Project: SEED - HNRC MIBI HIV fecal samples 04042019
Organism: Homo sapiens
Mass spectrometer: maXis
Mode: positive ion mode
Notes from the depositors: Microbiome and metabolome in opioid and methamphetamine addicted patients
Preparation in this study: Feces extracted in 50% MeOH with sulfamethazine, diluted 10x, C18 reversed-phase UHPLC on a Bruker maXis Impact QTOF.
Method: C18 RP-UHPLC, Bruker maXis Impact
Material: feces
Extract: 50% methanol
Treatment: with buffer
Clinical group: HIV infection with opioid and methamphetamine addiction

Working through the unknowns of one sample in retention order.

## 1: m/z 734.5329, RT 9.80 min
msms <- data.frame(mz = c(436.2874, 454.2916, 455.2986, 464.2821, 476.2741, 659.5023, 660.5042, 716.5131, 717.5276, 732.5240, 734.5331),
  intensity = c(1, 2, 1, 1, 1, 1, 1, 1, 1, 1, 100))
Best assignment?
Best ion formula, uncertain: C41H72N3O8+. A better scan would help confirm this.

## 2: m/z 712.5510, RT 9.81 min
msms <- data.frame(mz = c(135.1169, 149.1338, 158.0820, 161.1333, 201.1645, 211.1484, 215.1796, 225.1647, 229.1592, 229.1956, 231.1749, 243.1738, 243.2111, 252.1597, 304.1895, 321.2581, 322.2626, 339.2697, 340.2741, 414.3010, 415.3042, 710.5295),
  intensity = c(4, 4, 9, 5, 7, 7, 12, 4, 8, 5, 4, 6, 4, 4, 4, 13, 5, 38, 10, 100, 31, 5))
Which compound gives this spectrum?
[M+H]+ of C44H73NO6; a weak lead is CCCCCC=CCC=CCCCCCCCC(=O)OC1CCC2(C)C(CCC3C2CC(O)C2(C)C(C(C)CCC(=O)NCC(=O)O)CCC32)C1 or something close to it. Likely class: Steroids and steroid derivatives.
Structure candidates for C44H73NO6 [M+H]+, most likely first: CCCCCC=CCC=CCCCCCCCC(=O)OC1CCC2(C)C(CCC3C2CC(O)C2(C)C(C(C)CCC(=O)NCC(=O)O)CCC32)C1 0.59; none of these 0.41
Assigned peaks: 158.0820 = C7H12NO3+; 161.1333 = C12H17+; 201.1645 = C15H21+; 211.1484 = C16H19+; 215.1796 = C16H23+; 229.1592 = C16H21O+; 229.1956 = C17H25+; 243.1738 = C17H23O+; 321.2581 = C24H33+; 339.2697 = C24H35O+; 414.3010 = C26H40NO3+

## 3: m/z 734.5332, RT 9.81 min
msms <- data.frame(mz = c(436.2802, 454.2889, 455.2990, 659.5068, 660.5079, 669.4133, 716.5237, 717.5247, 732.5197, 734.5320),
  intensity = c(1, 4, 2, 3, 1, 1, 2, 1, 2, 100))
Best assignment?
Likely formula C44H73NO6 ([M+Na]+, ion C44H73NNaO6+).

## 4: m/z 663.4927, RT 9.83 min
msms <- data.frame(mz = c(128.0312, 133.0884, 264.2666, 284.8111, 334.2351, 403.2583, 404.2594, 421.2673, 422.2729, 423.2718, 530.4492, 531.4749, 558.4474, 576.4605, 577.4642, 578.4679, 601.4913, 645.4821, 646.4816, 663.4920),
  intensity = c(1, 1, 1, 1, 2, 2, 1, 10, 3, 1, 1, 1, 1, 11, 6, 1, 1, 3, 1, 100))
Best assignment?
[M+Na]+ of C36H68N2O7; a weak lead is Topostin D (D640), CCCCCCCCCCCCCC(CC(=O)NCC(=O)NC(CO)C(=O)O)OC(=O)CCCCCCCCCCCC(C)C or something close to it. Likely class: Carboxylic acids and derivatives.
Structure candidates for C36H68N2O7 [M+Na]+, most likely first: CC(C)CCCCCCCCCCCC(=O)OC(CCCCCCCCCCC(C)C)CC(=O)NCC(=O)NC(CO)C(=O)O 0.30; Topostin D (D640), CCCCCCCCCCCCCC(CC(=O)NCC(=O)NC(CO)C(=O)O)OC(=O)CCCCCCCCCCCC(C)C 0.11; NAGlySer 15:0/16:0, CCCCCCCCCCCCCCC(=O)OC(CCCCCCCC)CCCCCCC(=O)NCC(=O)NC(CO)C(=O)O 0.04; CC(C)CCCCCCCCCCCC(CC(=O)NCC(=O)NC(CO)C(=O)O)OC(=O)CCCCCCCCCCC(C)C (in silico) 0.03; none of these 0.52
Assigned peaks: 128.0312 = C3H7NNaO3+; 264.2666 = C16H35NNa+; 334.2351 = C18H33NNaO3+; 403.2583 = C21H36N2NaO4+; 421.2673 = C21H38N2NaO5+; 576.4605 = C33H63NNaO5+ (C3H5NO2 lost); 601.4913 = C35H66N2NaO4+ (CH2O3 lost); 645.4821 = C36H66N2NaO6+ (H2O lost); 663.4920 = precursor

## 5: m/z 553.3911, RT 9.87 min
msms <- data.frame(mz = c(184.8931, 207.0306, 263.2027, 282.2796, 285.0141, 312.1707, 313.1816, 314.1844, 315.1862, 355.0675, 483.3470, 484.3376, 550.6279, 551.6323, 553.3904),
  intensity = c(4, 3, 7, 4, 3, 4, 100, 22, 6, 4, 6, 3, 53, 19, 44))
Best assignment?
Best ion formula, uncertain: C30H58NaO5S+.
Structure candidates for C30H58O5S [M+Na]+, most likely first: Didodecyl 3,3'-sulphinylbispropionate, CCCCCCCCCCCCOC(=O)CC[S+]([O-])CCC(=O)OCCCCCCCCCCCC 0.42; none of these 0.58
Assigned peaks: 313.1816 = C15H30NaO3S+; 483.3470 = C26H52NaO4S+ (C4H6O lost); 553.3904 = precursor

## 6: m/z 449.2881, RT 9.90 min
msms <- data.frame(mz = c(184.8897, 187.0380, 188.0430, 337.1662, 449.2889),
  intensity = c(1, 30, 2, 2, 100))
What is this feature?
Tentatively CC(C)(C)CC(C)(C)c1ccc(OCCOCCOCCOCCOCCO)cc1 (C24H42O6, [M+Na]+). Likely class: Benzene and substituted derivatives. This ion alone may not settle the call.

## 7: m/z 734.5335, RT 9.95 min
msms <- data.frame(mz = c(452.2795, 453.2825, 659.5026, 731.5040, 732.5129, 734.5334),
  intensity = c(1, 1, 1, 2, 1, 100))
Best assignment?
Best ion formula, uncertain: C44H73NNaO6+. A better scan would help confirm this.

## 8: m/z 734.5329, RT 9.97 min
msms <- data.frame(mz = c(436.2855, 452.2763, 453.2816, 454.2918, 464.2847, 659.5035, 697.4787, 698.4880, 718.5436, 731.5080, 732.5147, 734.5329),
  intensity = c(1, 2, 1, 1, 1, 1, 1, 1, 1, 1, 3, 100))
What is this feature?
Best ion formula, uncertain: C44H73NNaO6+. A better scan would help confirm this.

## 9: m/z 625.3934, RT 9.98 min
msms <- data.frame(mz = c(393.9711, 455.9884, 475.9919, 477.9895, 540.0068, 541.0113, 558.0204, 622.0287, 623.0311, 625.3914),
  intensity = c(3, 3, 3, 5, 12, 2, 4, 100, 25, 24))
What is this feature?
Best ion formula, uncertain: C32H58NaO10+. This ion alone may not settle the call. Some main peaks are unassigned, so the spectrum may be mixed.

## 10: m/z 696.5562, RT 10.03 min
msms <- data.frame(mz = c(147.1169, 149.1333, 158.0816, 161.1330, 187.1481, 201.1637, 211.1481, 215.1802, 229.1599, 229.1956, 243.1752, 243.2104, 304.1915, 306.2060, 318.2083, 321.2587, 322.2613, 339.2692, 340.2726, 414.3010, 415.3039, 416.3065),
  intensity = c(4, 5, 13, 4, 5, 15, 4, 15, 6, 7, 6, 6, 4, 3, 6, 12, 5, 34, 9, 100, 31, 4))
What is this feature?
Best ion formula, uncertain: C44H74NO5+.
Assigned peaks: 147.1169 = C11H15+; 149.1333 = C11H17+; 158.0816 = C7H12NO3+; 187.1481 = C14H19+; 201.1637 = C15H21+; 215.1802 = C16H23+; 229.1599 = C16H21O+; 229.1956 = C17H25+; 243.1752 = C17H23O+; 243.2104 = C18H27+; 318.2083 = C19H28NO3+; 321.2587 = C24H33+; 339.2692 = C24H35O+; 414.3010 = C26H40NO3+

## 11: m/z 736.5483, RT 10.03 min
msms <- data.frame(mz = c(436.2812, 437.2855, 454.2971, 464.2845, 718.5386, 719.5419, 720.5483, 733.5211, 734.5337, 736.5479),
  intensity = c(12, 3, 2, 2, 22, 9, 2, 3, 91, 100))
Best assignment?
Best ion formula, uncertain: C44H75NNaO6+. A better scan would help confirm this.

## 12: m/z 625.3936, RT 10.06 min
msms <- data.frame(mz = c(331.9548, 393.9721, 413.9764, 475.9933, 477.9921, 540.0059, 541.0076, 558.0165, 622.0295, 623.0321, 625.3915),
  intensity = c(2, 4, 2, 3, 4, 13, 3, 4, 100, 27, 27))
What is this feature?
Best ion formula, uncertain: C32H58NaO10+. This ion alone may not settle the call. Some main peaks are unassigned, so the spectrum may be mixed.

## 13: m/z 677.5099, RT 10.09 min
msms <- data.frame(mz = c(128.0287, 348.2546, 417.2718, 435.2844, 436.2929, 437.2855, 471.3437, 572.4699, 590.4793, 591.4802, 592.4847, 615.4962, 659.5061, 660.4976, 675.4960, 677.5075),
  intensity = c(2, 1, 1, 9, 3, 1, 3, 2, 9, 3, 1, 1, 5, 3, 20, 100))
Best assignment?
Likely formula C37H70N2O7 ([M+Na]+, ion C37H70N2NaO7+).

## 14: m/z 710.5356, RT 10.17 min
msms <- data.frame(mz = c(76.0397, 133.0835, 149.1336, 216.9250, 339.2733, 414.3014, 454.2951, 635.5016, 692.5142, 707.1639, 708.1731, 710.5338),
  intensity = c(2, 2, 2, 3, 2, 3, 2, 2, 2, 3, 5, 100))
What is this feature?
Best ion formula, uncertain: C44H72NO6+. A better scan would help confirm this.

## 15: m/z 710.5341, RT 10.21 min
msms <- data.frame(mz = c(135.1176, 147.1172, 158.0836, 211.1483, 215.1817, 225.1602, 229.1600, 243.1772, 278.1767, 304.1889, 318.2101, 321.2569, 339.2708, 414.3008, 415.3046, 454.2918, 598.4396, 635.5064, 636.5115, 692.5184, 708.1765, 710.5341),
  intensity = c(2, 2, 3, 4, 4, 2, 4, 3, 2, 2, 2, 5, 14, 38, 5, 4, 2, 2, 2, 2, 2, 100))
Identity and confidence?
Likely formula C42H73NO6 ([M+Na]+, ion C42H73NNaO6+). Likely class: Steroids and steroid derivatives. This ion alone may not settle the call.
Assigned peaks: 135.1176 = C10H15+; 147.1172 = C11H15+; 211.1483 = C16H19+; 229.1600 = C16H21O+; 278.1767 = C16H24NO3+; 304.1889 = C16H27NNaO3+; 339.2708 = C24H35O+; 454.2918 = C26H41NNaO4+; 635.5064 = C42H67O4+ (H6NNaO2 lost); 710.5341 = precursor

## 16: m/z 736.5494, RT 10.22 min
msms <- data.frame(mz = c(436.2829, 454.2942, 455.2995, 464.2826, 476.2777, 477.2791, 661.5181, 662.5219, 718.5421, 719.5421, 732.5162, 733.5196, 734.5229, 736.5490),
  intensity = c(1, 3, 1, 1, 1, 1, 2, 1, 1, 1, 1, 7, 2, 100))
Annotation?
Likely formula C44H75NO6 ([M+Na]+, ion C44H75NNaO6+).

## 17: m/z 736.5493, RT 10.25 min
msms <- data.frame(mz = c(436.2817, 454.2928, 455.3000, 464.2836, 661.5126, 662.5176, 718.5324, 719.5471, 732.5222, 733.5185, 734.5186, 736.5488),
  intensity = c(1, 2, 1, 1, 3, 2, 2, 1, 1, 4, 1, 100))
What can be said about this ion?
Likely formula C44H75NO6 ([M+Na]+, ion C44H75NNaO6+).

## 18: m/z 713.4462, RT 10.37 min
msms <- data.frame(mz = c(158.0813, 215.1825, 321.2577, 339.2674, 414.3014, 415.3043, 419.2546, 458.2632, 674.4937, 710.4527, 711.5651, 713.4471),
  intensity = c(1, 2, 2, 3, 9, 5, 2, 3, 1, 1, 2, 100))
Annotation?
Best ion formula, uncertain: C36H66NaO12+. This ion alone may not settle the call.

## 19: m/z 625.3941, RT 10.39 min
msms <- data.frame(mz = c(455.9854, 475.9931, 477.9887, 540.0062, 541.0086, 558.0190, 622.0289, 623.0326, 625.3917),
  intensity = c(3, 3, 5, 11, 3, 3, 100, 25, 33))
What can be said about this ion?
Ion formula C32H58NaO10+; adduct and structure open. This ion alone may not settle the call. Some main peaks are unassigned, so the spectrum may be mixed.

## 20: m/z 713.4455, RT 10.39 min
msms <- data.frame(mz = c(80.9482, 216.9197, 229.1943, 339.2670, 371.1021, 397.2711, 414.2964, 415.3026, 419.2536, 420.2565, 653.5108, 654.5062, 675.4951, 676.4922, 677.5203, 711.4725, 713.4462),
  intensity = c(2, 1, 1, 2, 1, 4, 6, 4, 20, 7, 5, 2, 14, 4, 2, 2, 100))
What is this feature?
Best ion formula, uncertain: C36H66NaO12+. This ion alone may not settle the call.

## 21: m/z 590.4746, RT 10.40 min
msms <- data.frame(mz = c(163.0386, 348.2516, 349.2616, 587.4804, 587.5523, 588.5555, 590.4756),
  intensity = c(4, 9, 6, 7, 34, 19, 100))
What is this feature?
Best ion formula, uncertain: C34H65NNaO5+.

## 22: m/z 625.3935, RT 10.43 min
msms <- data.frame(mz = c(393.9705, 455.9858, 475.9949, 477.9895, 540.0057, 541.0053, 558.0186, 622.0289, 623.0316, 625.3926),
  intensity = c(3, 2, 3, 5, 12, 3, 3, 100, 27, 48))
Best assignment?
Ion formula C32H58NaO10+; adduct and structure open. This ion alone may not settle the call. Some main peaks are unassigned, so the spectrum may be mixed.
